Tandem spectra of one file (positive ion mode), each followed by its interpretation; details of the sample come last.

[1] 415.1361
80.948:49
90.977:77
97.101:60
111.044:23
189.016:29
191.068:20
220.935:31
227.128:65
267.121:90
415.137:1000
Ion formula probably C20H24NaO8+. It comes off at 5.2 min.
Fragment ions: 97.101 C7H13+ | 111.044 C6H7O2+ | 189.016 C8H6NaO4+ | 191.068 C9H12NaO3+ | 227.128 C12H19O4+ | 267.121 C12H20NaO5+ | 415.137 C20H24NaO8+ precursor

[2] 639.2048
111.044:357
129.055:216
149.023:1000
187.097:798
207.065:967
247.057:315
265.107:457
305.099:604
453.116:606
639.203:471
Formula candidates: C31H36NaO13+, score 0.67; C27H40ClO15+, score 0.10. The first would be C31H36O13 as [M+Na]+. Under C31H36NaO13+: fragment formulas: 453.116 C22H22NaO9+, 305.099 C14H18NaO6+, 265.107 C14H17O5+, 247.057 C11H12NaO5+, 207.065 C11H11O4+, 187.097 C9H15O4+, 149.023 C8H5O3+, 129.055 C6H9O3+, 111.044 C6H7O2+. It comes off at 5.3 min.

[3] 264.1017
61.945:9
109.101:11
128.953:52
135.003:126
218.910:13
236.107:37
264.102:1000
Mass differences fit CO to 236.107. By mass alone: 109.101 C8H13+. It comes off at 5.3 min.

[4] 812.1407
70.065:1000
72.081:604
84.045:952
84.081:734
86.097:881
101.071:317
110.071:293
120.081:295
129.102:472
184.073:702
By mass alone: 129.102 C6H13N2O+, 120.081 C8H10N+, 110.071 C5H8N3+, 101.071 C4H9N2O+, 86.097 C5H12N+, 84.081 C5H10N+, 84.045 C4H6NO+, 72.081 C4H10N+, 70.065 C4H8N+. Possible markers: 120.081 (phenylalanine immonium), 110.071 (histidine immonium), 84.081 (lysine or pipecolate immonium). It comes off at 5.3 min.

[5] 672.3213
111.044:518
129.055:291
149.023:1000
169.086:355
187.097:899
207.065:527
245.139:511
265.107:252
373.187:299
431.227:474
By mass alone: 129.055 C6H9O3+, 111.044 C6H7O2+. Formula candidates: C32H50NO14+, score 0.35. It comes off at 5.4 min.

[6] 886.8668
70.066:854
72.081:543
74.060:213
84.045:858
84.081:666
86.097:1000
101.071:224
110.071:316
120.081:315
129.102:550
By mass alone: 129.102 C6H13N2O+, 120.081 C8H10N+, 110.071 C5H8N3+, 101.071 C4H9N2O+, 86.097 C5H12N+, 84.081 C5H10N+, 84.045 C4H6NO+, 74.060 C3H8NO+, 72.081 C4H10N+, 70.066 C4H8N+. Possible markers: 120.081 (phenylalanine immonium), 110.071 (histidine immonium), 86.097 (leucine or isoleucine immonium). It comes off at 5.4 min.

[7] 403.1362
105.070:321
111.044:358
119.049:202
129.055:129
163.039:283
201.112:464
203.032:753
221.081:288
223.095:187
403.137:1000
Ion formula probably C19H24NaO8+. It comes off at 5.4 min.
Fragment ions: 105.070 C8H9+ | 111.044 C6H7O2+ | 119.049 C8H7O+ | 129.055 C6H9O3+ | 163.039 C9H7O3+ | 201.112 C10H17O4+ | 203.032 C9H8NaO4+ | 221.081 C12H13O4+ | 223.095 C10H16NaO4+ | 403.137 C19H24NaO8+ precursor

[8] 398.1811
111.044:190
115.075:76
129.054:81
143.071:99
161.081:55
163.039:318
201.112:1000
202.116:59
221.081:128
Formula candidates: C19H28NO8+, score 0.71. The first would be C19H24O8 as [M+NH4]+. Under C19H28NO8+: fragments: 221.081 C12H13O4+, 201.112 C10H17O4+, 163.039 C9H7O3+, 161.081 C7H13O4+, 143.071 C7H11O3+, 129.054 C6H9O3+, 115.075 C6H11O2+, 111.044 C6H7O2+. It comes off at 5.4 min.

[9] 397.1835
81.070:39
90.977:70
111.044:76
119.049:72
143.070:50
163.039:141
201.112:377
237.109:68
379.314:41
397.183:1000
By mass alone: 111.044 C6H7O2+, 81.070 C6H9+. Formula candidates: C18H30NaO8+, score 0.47. It comes off at 5.4 min.

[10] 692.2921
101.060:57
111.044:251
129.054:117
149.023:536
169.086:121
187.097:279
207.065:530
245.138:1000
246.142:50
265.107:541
By mass alone: 169.086 C9H13O3+, 129.054 C6H9O3+, 111.044 C6H7O2+, 101.060 C5H9O2+. It comes off at 5.5 min.

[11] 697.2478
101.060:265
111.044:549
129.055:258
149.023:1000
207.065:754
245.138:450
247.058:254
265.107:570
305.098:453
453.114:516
By mass alone: 129.055 C6H9O3+, 111.044 C6H7O2+, 101.060 C5H9O2+. It comes off at 5.5 min.

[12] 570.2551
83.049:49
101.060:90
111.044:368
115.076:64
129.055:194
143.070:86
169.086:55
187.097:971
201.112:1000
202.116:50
Ion C27H40NO12+, likely [M+NH4]+ of C27H36O12; structure open. This ion alone may not settle the call. It comes off at 5.5 min.
Fragment ions: 83.049 C5H7O+ | 101.060 C5H9O2+ | 111.044 C6H7O2+ | 115.076 C6H11O2+ | 129.055 C6H9O3+ | 143.070 C7H11O3+ | 169.086 C9H13O3+ | 187.097 C9H15O4+ | 201.112 C10H17O4+

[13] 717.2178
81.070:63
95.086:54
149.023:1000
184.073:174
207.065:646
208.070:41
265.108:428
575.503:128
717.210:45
Ion formula probably C36H38NaO14+. Class: Carboxylic acids and derivatives. It comes off at 5.7 min.
Fragment ions: 81.070 C6H9+ | 95.086 C7H11+ | 149.023 C8H5O3+ | 184.073 C9H12O4+• | 207.065 C11H11O4+ | 265.108 C14H17O5+ | 717.210 C36H38NaO14+ precursor
Possible structures for C36H38O14 [M+Na]+ (probability): 0.13 CC(O)COC(=O)c1ccc(C(=O)OCC(C)OC(=O)c2ccc(C(=O)OCC(C)OC(=O)c3ccc(C(=O)OCC(C)O)cc3)cc2)cc1 | 0.06 CC(O)COC(=O)c1ccccc1C(=O)OCC(C)OC(=O)c1ccccc1C(=O)OC(C)COC(=O)c1ccccc1C(=O)OCC(C)O (in silico) | 0.03 CC(O)COC(=O)c1ccccc1C(=O)OC(C)COC(=O)c1ccccc1C(=O)OCC(C)OC(=O)c1ccccc1C(=O)OCC(C)O (in silico) | 0.78 not listed

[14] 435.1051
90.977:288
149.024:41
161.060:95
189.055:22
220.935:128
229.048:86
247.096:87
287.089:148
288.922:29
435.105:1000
Ion formula probably C22H20NaO8+. It comes off at 5.7 min.
Fragment ions: 149.024 C8H5O3+ | 161.060 C10H9O2+ | 189.055 C11H9O3+ | 229.048 C11H10NaO4+ | 247.096 C14H15O4+ | 287.089 C14H16NaO5+ | 435.105 C22H20NaO8+ precursor

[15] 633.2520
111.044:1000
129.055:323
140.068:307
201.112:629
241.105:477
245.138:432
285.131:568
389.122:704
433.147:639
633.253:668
Ion formula probably C30H42NaO13+. It comes off at 5.7 min.
Fragment ions: 111.044 C6H7O2+ | 129.055 C6H9O3+ | 201.112 C10H17O4+ | 241.105 C10H18NaO5+ | 245.138 C12H21O5+ | 285.131 C12H22NaO6+ | 389.122 C18H22NaO8+ | 433.147 C20H26NaO9+ | 633.253 C30H42NaO13+ precursor

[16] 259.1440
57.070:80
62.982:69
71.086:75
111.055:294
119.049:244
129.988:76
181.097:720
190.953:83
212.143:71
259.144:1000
Ion formula probably C15H19N2O2+. It comes off at 5.8 min.
Fragment ions: 57.070 C4H9+ | 71.086 C5H11+ | 111.055 C5H7N2O+ | 119.049 C8H7O+ | 181.097 C9H13N2O2+ (loss of C6H6) | 259.144 C15H19N2O2+ precursor

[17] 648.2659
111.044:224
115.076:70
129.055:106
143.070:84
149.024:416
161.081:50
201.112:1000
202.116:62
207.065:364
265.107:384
By mass alone: 161.081 C7H13O4+, 143.070 C7H11O3+, 129.055 C6H9O3+, 115.076 C6H11O2+, 111.044 C6H7O2+. It comes off at 5.9 min.

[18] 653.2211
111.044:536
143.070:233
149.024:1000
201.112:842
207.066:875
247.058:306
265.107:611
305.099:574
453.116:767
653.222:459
By mass alone: 143.070 C7H11O3+, 111.044 C6H7O2+. Formula candidates: C32H38NaO13+, score 0.21. It comes off at 5.9 min.

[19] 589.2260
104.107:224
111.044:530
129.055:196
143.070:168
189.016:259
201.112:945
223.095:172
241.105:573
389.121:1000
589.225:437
Ion formula probably C28H38NaO12+. It comes off at 6.2 min.
Fragment ions: 111.044 C6H7O2+ | 129.055 C6H9O3+ | 143.070 C7H11O3+ | 189.016 C8H6NaO4+ | 201.112 C10H17O4+ | 223.095 C10H16NaO4+ | 241.105 C10H18NaO5+ | 389.121 C18H22NaO8+ | 589.225 C28H38NaO12+ precursor

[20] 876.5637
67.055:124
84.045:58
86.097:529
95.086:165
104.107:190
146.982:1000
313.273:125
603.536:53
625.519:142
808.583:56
By mass alone: 104.107 C5H14NO+, 95.086 C7H11+, 86.097 C5H12N+, 84.045 C4H6NO+, 67.055 C5H7+. Possible markers: 104.107 (choline). It comes off at 6.2 min.

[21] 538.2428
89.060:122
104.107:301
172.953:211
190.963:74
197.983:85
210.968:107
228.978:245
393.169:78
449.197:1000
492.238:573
Mass differences fit CH2O2 to 492.238. By mass alone: 104.107 C5H14NO+, 89.060 C4H9O2+. Possible markers: 104.107 (choline). It comes off at 6.2 min.

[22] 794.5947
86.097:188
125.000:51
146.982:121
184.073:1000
Tentatively the lipid PC O-34:1;O3 (C42H84NO10P, [M+H]+). It comes off at 6.5 min.
Fragment ions: 86.097 C5H12N+ | 125.000 C2H6O4P+ | 184.073 C5H15NO4P+

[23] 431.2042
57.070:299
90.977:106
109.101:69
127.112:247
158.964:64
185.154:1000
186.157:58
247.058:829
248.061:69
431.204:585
Ion formula probably C22H32NaO7+. It comes off at 6.6 min.
Fragment ions: 57.070 C4H9+ | 109.101 C8H13+ | 127.112 C8H15O+ | 185.154 C11H21O2+ | 247.058 C11H12NaO5+ | 431.204 C22H32NaO7+ precursor

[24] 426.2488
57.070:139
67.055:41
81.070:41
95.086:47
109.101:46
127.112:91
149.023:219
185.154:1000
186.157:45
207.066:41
Ion formula probably C22H36NO7+. It comes off at 6.6 min.
Fragment ions: 57.070 C4H9+ | 67.055 C5H7+ | 81.070 C6H9+ | 95.086 C7H11+ | 109.101 C8H13+ | 127.112 C8H15O+ | 149.023 C8H5O3+ | 185.154 C11H21O2+ | 207.066 C11H11O4+

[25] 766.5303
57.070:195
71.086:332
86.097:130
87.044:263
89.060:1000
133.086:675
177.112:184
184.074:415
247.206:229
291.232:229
By mass alone: 133.086 C6H13O3+, 89.060 C4H9O2+, 87.044 C4H7O2+, 86.097 C5H12N+, 71.086 C5H11+, 57.070 C4H9+. Possible markers: 133.086 (polyethylene glycol unit), 89.060 (polyethylene glycol unit). It comes off at 6.7 min.

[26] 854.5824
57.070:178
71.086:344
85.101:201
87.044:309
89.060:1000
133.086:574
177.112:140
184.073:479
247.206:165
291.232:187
By mass alone: 133.086 C6H13O3+, 89.060 C4H9O2+, 87.044 C4H7O2+, 85.101 C6H13+, 71.086 C5H11+, 57.070 C4H9+. Possible markers: 133.086 (polyethylene glycol unit), 89.060 (polyethylene glycol unit). It comes off at 6.8 min.

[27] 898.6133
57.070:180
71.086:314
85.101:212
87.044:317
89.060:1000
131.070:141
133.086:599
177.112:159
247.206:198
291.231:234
Tentatively CCCCCCCCCc1ccc(OCCOCCOCCOCCOCCOCCOCCOCCOCCOCCOCCOCCOCCOCCOCCO)cc1 or a related isomer (C45H84O16, [M+NH4]+). It comes off at 6.8 min.
Fragment ions: 57.070 C4H9+ | 71.086 C5H11+ | 85.101 C6H13+ | 87.044 C4H7O2+ | 89.060 C4H9O2+ | 131.070 C6H11O3+ | 133.086 C6H13O3+ | 177.112 C8H17O4+ | 247.206 C17H27O+ | 291.231 C19H31O2+
Possible structures for C45H84O16 [M+NH4]+ (probability): 0.39 CCCCCCCCCc1ccc(OCCOCCOCCOCCOCCOCCOCCOCCOCCOCCOCCOCCOCCOCCOCCO)cc1 | 0.04 CCC(C)CCC(CC)c1ccc(OCCOCCOCCOCCOCCOCCOCCOCCOCCOCCOCCOCCOCCOCCOCCO)cc1 | 0.57 not listed

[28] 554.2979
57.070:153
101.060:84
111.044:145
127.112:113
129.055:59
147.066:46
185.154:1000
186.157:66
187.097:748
By mass alone: 129.055 C6H9O3+, 127.112 C8H15O+, 111.044 C6H7O2+, 101.060 C5H9O2+, 57.070 C4H9+. Formula candidates: C28H44NO10+, score 0.10. It comes off at 6.9 min.

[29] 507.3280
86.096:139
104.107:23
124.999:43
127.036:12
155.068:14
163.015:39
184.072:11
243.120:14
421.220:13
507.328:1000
By mass alone: 104.107 C5H14NO+, 86.096 C5H12N+. Possible markers: 104.107 (choline). It comes off at 6.9 min.

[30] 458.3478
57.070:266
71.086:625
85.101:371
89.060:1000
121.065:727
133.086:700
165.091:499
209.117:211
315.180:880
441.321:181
Tentatively CCCCCCCCCc1ccc(OCCOCCOCCOCCOCCO)cc1 or a related isomer (C25H44O6, [M+NH4]+). Class: Benzene and substituted derivatives. It comes off at 6.9 min.
Fragment ions: 57.070 C4H9+ | 71.086 C5H11+ | 85.101 C6H13+ | 121.065 C8H9O+ | 165.091 C10H13O2+ | 209.117 C12H17O3+ | 315.180 C16H27O6+ | 441.321 C25H45O6+ (loss of NH3)
Possible structures for C25H44O6 [M+NH4]+ (probability): 0.28 CCCCCCC(C)(C)c1ccc(OCCOCCOCCOCCOCCO)cc1 | 0.14 CCCCCCCCCc1ccc(OCCOCCOCCOCCOCCO)cc1 | 0.58 not listed
